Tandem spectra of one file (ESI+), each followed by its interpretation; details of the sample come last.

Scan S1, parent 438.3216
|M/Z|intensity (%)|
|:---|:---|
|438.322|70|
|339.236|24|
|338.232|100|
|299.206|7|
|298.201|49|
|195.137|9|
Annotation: Ranked ion formulas (unconfirmed): C25H44NO5+ (75% of fragment height). tR 4.6 min.

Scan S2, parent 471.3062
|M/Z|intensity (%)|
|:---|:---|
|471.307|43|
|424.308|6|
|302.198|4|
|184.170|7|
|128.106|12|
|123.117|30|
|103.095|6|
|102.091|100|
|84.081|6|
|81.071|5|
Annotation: Ion C24H43N2O7+, likely [M+H]+ of C24H42N2O7; structure open. tR 4.7 min.
Annotated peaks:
  471.307 precursor
  128.106 C7H14NO+
  123.117 C9H15+
  102.091 C5H12NO+
  84.081 C5H10N+

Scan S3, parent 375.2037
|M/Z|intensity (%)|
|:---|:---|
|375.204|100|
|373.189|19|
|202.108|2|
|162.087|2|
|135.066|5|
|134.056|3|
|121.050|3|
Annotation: Ion formula probably C24H27N2O2+. A better scan would help confirm this. tR 4.7 min.

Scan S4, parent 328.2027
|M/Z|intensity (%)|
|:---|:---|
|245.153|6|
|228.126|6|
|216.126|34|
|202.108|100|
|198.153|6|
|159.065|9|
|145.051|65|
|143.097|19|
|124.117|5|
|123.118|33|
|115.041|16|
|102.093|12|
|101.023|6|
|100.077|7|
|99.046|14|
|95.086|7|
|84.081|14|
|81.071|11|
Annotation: Low-mass fragments fit 101.023 C4H5O3+, 95.086 C7H11+, 84.081 C5H10N+. tR 3.2 min.

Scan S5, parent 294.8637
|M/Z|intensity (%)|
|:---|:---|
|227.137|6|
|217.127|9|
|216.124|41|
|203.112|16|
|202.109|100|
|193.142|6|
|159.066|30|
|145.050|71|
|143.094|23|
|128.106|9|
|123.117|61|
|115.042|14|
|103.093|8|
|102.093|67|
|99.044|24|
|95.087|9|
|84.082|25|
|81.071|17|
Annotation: Low-mass fragments fit 81.071 C6H9+. tR 3.1 min.

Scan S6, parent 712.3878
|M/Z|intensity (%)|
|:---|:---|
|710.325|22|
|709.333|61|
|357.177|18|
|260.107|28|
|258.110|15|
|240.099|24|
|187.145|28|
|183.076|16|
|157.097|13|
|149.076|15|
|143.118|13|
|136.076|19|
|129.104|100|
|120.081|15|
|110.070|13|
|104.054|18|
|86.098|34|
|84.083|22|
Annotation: Low-mass fragments fit 143.118 C7H15N2O+, 136.076 C8H10NO+, 120.081 C8H10N+. Possible markers: 136.076 (tyrosine immonium). tR 4.0 min.

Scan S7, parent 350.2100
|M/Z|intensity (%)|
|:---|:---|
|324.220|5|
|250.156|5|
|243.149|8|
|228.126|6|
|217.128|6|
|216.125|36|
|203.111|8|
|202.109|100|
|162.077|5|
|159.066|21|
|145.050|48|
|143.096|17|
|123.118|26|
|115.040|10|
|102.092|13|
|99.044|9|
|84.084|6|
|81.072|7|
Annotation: Low-mass fragments fit 102.092 C5H12NO+, 99.044 C5H7O2+. tR 3.2 min.

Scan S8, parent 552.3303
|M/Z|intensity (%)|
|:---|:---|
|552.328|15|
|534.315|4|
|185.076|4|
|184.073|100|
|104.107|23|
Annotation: Tentatively the lipid LPC 18:2;O2 (C26H50NO9P, [M+H]+). tR 4.7 min.
Annotated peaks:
  552.328 precursor
  534.315 C26H49NO8P+ loss of H2O
  104.107 C5H14NO+

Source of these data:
Source: Mus musculus
Instrument: impact
Preparation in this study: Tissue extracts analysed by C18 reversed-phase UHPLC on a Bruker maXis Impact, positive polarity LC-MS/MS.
Method: C18 RP-UHPLC positive maXis Impact
Material: uterus
